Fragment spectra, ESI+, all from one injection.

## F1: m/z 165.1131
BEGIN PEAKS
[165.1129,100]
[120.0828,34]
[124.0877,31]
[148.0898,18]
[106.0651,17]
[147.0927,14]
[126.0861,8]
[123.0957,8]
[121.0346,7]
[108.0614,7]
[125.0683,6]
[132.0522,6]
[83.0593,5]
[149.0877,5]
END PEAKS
The ion is C8H13N4+. A better scan would help confirm this. Retention 14.6 min.

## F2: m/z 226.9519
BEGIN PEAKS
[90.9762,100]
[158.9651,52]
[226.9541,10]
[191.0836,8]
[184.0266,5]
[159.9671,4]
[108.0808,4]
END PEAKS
Probably not a sample metabolite as such: salt cluster ion, C3HO4F3Na3+. A better scan would help confirm this. Retention 14.6 min.

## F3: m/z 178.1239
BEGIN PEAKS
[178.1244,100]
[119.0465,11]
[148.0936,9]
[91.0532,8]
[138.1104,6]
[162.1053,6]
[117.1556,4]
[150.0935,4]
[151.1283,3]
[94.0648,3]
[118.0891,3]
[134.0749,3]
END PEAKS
Ion formula probably C11H16NO+. A better scan would help confirm this. Retention 14.7 min.

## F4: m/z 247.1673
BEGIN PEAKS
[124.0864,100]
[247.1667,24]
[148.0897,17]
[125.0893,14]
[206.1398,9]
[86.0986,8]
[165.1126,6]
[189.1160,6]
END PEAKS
The ion is C12H19N6+. A better scan would help confirm this. Retention 14.7 min.
Peak formulas, by exact mass: 124.0864: C6H10N3+; 165.1126: C8H13N4+ loss of C4H6N2; 206.1398: C10H16N5+ loss of C2H3N; 247.1667: C12H19N6+ (precursor)

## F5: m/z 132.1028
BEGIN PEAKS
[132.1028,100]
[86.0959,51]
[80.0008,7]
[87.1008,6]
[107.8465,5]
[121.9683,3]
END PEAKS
Tentatively Leucine, CC(C)CC(N)C(=O)O or a related isomer (C6H13NO2, [M+H]+). Likely class: Carboxylic acids and derivatives. A better scan would help confirm this. Retention 14.7 min.
Peak formulas, by exact mass: 86.0959: C5H12N+ loss of CH2O2; 132.1028: C6H14NO2+ (precursor)
Candidates for C6H13NO2 [M+H]+, with the chance of each: Leucine, CC(C)CC(N)C(=O)O, p=0.67; Isoleucine, CCC(C)C(N)C(=O)O, p=0.04; other, p=0.29

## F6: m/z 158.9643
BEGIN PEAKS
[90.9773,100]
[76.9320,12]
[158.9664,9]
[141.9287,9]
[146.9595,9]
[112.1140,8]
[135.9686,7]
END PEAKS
Likely inorganic or metal-containing ion. A better scan would help confirm this. Retention 14.7 min.

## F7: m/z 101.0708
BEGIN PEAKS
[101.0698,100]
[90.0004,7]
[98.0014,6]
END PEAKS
Ion formula probably C4H9N2O+. A better scan would help confirm this. Retention 14.7 min.

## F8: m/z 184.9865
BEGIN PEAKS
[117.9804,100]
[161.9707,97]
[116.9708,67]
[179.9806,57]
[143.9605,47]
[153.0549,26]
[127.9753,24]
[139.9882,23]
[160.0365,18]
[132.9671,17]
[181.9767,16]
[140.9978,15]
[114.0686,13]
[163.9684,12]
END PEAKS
Likely inorganic or metal-containing ion. Retention 14.7 min.

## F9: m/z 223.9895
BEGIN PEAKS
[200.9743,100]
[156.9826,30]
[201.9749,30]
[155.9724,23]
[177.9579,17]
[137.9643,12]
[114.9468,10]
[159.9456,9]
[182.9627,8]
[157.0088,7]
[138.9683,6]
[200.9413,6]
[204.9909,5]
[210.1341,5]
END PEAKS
Likely inorganic or metal-containing ion. Retention 14.8 min.

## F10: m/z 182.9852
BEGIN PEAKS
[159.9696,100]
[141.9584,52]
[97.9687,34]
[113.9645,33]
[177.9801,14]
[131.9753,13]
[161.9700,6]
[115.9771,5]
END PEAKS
Likely inorganic or metal-containing ion. Retention 14.8 min.

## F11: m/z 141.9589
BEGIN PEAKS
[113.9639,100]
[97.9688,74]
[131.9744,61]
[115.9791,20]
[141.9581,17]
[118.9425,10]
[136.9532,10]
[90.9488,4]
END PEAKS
Likely inorganic or metal-containing ion. Retention 14.9 min.

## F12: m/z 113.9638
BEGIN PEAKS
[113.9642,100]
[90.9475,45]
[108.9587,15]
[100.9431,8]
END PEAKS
Probably not a sample metabolite as such: iron adduct ion, FeC2H4NO+. Retention 14.9 min.

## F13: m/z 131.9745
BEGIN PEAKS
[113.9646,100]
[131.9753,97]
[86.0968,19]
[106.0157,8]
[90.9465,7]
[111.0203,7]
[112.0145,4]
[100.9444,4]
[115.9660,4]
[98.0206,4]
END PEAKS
Likely inorganic or metal-containing ion. Retention 14.9 min.

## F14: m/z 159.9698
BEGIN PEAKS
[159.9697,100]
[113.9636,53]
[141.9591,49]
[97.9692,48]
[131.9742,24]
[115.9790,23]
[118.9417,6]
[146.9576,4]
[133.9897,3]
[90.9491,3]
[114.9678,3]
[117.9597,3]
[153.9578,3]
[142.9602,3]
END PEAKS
Likely inorganic or metal-containing ion. Retention 14.9 min.

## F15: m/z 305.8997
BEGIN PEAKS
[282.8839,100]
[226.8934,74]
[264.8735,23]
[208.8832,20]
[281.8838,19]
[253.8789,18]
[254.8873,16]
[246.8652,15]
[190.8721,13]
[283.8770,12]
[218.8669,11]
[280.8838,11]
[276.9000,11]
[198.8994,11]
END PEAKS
Likely inorganic or metal-containing ion. A better scan would help confirm this. Retention 14.9 min.

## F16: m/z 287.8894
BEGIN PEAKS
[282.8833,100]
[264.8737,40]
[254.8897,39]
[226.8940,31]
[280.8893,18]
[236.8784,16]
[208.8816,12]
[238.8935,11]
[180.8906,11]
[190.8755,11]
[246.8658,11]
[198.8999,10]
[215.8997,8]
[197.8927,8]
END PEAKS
Likely inorganic or metal-containing ion. Retention 15.0 min.

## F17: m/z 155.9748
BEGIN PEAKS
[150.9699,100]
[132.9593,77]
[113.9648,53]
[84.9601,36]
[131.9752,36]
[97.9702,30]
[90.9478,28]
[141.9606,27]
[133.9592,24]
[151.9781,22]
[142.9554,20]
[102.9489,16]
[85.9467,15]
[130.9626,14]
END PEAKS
Likely inorganic or metal-containing ion. A better scan would help confirm this. Retention 15.0 min.

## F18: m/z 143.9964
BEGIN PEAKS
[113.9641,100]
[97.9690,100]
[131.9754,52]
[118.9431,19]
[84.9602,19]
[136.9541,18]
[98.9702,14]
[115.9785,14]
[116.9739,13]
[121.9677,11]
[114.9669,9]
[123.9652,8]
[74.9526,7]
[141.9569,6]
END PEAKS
Likely inorganic or metal-containing ion. Retention 15.0 min.

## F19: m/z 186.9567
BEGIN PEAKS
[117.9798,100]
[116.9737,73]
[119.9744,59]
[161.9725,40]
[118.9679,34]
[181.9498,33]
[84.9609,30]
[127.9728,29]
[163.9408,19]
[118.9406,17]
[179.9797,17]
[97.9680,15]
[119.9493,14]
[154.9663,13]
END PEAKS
Likely inorganic or metal-containing ion. Retention 15.0 min.

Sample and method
Sample origin: Mus musculus
MS platform: maXis
Study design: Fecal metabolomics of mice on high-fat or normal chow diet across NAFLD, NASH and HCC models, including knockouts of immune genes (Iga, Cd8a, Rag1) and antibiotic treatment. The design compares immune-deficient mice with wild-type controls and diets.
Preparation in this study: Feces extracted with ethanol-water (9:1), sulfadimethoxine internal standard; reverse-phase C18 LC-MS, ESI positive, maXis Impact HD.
Health: NASH, obesity, HCC,CD8KO, ABX
Material: feces
Extract: ethanol-water (9:1)
Time: 11 months
Antibiotics: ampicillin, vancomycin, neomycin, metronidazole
Treatment: high-fat diet
Genotype: Cd8a knockout
Method: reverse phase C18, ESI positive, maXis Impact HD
Strain: C57Bl/6
Project: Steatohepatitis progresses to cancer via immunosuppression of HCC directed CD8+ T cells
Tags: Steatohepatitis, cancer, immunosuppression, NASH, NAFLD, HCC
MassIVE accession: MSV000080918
